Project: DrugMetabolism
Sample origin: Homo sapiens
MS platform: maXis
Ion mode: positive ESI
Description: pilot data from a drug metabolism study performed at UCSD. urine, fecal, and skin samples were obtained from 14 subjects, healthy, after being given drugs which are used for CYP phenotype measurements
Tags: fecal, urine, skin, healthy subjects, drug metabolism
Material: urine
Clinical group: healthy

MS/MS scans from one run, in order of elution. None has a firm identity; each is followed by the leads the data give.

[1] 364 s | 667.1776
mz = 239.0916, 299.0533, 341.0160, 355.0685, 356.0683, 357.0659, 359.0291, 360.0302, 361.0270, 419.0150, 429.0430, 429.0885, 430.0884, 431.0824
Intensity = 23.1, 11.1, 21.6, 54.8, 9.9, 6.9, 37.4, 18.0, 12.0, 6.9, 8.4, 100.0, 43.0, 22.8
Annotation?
Likely siloxane background ion.

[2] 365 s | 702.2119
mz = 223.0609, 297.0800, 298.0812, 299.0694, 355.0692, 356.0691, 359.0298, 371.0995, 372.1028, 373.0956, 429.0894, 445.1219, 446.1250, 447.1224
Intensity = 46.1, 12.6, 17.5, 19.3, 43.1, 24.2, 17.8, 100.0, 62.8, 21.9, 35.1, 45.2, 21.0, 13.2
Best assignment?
Likely siloxane background ion.

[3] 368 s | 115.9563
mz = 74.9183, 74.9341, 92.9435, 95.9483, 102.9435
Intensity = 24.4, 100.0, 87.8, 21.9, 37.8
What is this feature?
Likely inorganic or metal-containing ion. A better scan would help confirm this.

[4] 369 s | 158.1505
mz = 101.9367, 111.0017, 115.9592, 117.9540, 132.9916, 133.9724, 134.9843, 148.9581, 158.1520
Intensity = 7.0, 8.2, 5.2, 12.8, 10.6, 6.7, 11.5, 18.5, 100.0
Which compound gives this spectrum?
Likely inorganic or metal-containing ion. A better scan would help confirm this.

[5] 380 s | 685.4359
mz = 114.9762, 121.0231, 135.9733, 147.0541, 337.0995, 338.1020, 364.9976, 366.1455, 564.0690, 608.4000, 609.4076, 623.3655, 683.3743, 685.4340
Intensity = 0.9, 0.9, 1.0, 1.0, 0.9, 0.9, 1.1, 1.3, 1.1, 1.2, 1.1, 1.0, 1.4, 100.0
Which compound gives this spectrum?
Ion formula C42H63NaO4P+; adduct and structure open. This ion alone may not settle the call.

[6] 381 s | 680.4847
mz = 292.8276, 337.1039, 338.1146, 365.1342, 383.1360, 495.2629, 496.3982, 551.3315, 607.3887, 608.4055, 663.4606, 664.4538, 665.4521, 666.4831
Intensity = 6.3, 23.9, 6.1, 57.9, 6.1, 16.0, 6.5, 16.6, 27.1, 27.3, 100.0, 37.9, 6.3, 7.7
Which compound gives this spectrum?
Tentative composition C42H67NO4P+. A better scan would help confirm this.

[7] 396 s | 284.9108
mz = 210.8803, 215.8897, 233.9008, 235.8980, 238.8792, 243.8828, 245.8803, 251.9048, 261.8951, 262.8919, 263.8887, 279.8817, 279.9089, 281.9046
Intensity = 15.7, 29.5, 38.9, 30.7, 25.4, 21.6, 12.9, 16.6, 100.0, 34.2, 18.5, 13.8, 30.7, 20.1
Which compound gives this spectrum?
Likely inorganic or metal-containing ion.

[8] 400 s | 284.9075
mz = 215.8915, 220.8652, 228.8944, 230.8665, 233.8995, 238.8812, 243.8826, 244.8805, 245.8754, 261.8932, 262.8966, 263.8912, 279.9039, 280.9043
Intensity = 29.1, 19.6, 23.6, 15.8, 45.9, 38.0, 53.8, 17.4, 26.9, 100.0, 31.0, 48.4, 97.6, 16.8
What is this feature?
Likely inorganic or metal-containing ion.

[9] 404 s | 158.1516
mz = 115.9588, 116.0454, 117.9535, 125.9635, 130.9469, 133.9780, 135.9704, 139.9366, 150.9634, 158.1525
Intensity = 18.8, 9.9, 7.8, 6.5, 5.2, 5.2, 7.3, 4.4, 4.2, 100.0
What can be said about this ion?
Likely inorganic or metal-containing ion. A better scan would help confirm this.

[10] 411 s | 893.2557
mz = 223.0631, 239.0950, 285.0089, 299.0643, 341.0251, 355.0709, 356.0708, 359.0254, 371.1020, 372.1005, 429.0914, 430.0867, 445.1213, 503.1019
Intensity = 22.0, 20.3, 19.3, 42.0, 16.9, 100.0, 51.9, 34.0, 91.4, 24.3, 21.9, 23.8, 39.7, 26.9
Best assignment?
Likely siloxane background ion. A better scan would help confirm this.

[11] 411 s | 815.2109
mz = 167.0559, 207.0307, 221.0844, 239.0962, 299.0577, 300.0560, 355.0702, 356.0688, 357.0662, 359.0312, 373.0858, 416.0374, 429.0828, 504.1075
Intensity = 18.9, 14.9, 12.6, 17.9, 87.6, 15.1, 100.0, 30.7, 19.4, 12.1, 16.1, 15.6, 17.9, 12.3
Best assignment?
Likely siloxane background ion. A better scan would help confirm this.

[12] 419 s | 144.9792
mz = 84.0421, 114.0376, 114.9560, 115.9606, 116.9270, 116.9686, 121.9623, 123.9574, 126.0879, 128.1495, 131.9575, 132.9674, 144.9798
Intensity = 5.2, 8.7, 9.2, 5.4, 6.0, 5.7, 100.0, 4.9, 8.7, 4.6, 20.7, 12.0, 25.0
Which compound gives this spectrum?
Likely inorganic or metal-containing ion.

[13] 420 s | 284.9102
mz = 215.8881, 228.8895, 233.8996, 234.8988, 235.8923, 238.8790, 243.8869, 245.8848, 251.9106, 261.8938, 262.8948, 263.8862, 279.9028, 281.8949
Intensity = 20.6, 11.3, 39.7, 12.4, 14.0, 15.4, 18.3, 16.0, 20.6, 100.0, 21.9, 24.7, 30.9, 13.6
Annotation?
Likely inorganic or metal-containing ion.

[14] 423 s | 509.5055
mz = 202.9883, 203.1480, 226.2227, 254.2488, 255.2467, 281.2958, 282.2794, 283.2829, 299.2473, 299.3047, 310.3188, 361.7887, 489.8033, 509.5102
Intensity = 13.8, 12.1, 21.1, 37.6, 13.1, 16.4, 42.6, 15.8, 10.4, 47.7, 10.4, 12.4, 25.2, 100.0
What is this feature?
Ranked ion formulas (unconfirmed): C32H65N2O2+ 0.11.

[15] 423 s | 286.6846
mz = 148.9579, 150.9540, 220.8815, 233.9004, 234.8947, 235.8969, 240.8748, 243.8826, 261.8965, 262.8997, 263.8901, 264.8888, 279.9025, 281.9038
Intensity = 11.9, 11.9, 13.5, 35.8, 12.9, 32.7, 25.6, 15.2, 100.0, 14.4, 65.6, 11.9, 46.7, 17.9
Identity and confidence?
Likely inorganic or metal-containing ion.

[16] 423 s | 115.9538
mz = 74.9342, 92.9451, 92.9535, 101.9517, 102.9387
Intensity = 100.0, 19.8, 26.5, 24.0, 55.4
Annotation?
Likely inorganic or metal-containing ion. A better scan would help confirm this.

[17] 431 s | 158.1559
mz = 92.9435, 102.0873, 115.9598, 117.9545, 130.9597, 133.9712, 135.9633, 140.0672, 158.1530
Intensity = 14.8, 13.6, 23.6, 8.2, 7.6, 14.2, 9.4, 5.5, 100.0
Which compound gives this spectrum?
Likely inorganic or metal-containing ion. A better scan would help confirm this.

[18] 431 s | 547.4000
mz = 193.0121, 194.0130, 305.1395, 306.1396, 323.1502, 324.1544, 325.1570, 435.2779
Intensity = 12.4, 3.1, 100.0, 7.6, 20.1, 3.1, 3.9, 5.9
assignment = C9H5O5+, -, C17H21O5+, -, C17H23O6+, -, -, -
Which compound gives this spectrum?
Ion C33H55O6+, likely [M+H]+ of C33H54O6; structure open. Class: Benzene and substituted derivatives.
Structure candidates for C33H54O6 [M+H]+, most likely first: 30% Tris(2-ethylhexyl)trimellitate, CCCCC(CC)COC(=O)c1ccc(C(=O)OCC(CC)CCCC)c(C(=O)OCC(CC)CCCC)c1 | 14% trioctyl benzene-1,2,4-tricarboxylate, CCCCCCCCOC(=O)c1ccc(C(=O)OCCCCCCCC)c(C(=O)OCCCCCCCC)c1 | 9% tris(6-methylheptyl) benzene-1,2,4-tricarboxylate, CC(C)CCCCCOC(=O)c1ccc(C(=O)OCCCCCC(C)C)c(C(=O)OCCCCCC(C)C)c1 | 4% trioctan-2-yl benzene-1,2,4-tricarboxylate, CCCCCCC(C)OC(=O)c1ccc(C(=O)OC(C)CCCCCC)c(C(=O)OC(C)CCCCCC)c1 | 43% something else

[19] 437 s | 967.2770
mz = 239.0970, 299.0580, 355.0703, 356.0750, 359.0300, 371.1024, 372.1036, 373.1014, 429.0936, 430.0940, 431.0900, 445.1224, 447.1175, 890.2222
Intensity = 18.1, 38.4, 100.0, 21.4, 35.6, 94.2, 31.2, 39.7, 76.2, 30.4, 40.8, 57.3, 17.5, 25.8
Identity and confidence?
Likely siloxane background ion. A better scan would help confirm this.

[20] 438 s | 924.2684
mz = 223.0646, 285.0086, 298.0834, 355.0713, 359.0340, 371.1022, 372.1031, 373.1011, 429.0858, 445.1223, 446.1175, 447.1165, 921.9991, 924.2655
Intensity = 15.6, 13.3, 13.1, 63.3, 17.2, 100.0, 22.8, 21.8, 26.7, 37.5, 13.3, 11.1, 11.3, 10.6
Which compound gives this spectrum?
Likely siloxane background ion. A better scan would help confirm this.

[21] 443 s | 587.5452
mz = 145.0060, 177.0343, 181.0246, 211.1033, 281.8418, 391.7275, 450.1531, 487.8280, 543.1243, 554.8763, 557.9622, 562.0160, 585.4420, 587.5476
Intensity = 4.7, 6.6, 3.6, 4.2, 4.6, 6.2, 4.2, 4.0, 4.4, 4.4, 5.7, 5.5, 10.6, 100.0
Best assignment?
Ion formula C36H72N2NaO2+; adduct and structure open. This ion alone may not settle the call.

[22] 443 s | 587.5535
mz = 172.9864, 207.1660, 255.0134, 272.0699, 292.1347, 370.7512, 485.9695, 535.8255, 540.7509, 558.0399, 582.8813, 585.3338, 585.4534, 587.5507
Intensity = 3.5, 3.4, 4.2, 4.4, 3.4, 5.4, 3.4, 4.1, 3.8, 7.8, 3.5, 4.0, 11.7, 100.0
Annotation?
Ion formula C36H72N2NaO2+; adduct and structure open. This ion alone may not settle the call.

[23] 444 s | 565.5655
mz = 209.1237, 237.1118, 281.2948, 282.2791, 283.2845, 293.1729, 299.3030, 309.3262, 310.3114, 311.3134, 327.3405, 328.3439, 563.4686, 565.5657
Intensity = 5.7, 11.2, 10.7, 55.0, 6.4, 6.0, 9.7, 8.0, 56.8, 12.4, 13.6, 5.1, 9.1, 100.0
assignment = -, -, C18H37N2+, C18H36NO+, -, -, C18H39N2O+, C20H41N2+, C20H40NO+, -, -, -, -, C36H73N2O2+ precursor
Which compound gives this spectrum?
[M+H]+ of C36H72N2O2; probably N-[2-(hexadecanoylamino)ethyl]octadecanamide, CCCCCCCCCCCCCCCCCC(=O)NCCNC(=O)CCCCCCCCCCCCCCC or a near isomer.
Structure candidates for C36H72N2O2 [M+H]+, most likely first: 71% N-[2-(hexadecanoylamino)ethyl]octadecanamide, CCCCCCCCCCCCCCCCCC(=O)NCCNC(=O)CCCCCCCCCCCCCCC | 29% something else

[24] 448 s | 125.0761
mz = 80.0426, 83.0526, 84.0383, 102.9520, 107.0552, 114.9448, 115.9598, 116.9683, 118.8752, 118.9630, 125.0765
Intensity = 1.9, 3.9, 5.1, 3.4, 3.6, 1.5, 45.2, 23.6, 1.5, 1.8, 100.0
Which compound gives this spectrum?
Likely inorganic or metal-containing ion.

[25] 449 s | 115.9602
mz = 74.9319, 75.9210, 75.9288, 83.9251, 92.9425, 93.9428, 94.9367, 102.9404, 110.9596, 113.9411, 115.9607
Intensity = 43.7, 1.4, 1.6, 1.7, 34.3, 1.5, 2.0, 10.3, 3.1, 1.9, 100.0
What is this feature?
Likely inorganic or metal-containing ion.

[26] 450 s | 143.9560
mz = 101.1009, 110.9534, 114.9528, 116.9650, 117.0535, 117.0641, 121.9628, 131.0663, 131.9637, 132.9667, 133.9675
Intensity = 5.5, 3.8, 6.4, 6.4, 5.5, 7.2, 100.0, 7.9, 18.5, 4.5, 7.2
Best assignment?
No annotation.

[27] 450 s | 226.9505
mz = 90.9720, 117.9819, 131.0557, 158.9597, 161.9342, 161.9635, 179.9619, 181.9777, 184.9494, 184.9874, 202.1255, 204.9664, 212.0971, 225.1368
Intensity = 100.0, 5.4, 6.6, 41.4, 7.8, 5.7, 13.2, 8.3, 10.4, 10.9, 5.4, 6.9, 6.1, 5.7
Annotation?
Likely inorganic or metal-containing ion.

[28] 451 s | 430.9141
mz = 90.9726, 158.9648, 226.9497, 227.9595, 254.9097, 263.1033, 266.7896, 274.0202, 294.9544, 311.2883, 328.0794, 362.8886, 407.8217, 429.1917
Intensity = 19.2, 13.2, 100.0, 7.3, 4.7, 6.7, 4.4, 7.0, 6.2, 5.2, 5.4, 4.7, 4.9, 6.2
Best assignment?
Likely inorganic or metal-containing ion.

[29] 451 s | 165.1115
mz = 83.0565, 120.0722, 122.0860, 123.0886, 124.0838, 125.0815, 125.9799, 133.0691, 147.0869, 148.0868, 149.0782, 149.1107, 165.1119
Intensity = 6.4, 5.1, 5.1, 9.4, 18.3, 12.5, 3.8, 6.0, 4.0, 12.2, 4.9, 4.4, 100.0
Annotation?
Tentative composition C8H13N4+. A better scan would help confirm this.
